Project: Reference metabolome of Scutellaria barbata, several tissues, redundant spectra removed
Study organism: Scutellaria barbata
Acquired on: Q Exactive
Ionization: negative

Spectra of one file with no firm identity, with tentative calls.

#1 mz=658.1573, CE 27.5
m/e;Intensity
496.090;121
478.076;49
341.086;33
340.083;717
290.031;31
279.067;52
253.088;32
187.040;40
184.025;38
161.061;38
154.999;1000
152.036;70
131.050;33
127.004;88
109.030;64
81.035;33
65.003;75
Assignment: Ranked ion formulas (unconfirmed): C34H28NO13- 0.65. Top candidate: [M-H]- of C34H29NO13. Assuming C34H28NO13-: fragments: 496.090 C24H18NO11-, 340.083 C18H14NO6-, 279.067 C17H11O4-, 187.040 C11H7O3-, 152.036 C7H6NO3-, 127.004 C5H3O4-, 109.030 C6H5O2-, 65.003 C4HO-. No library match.

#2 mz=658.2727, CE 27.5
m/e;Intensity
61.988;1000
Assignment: Ranked ion formulas (unconfirmed): C31H48NO10S2- 0.33. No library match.

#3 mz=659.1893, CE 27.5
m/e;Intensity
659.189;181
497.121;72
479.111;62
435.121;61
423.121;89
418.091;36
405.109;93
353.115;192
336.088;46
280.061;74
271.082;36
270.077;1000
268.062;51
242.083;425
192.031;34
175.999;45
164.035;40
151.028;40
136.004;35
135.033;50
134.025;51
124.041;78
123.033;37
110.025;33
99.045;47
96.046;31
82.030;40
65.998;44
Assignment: Small ions: 124.041 C6H6NO2-. Ranked ion formulas (unconfirmed): C34H31N2O12- 0.27. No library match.
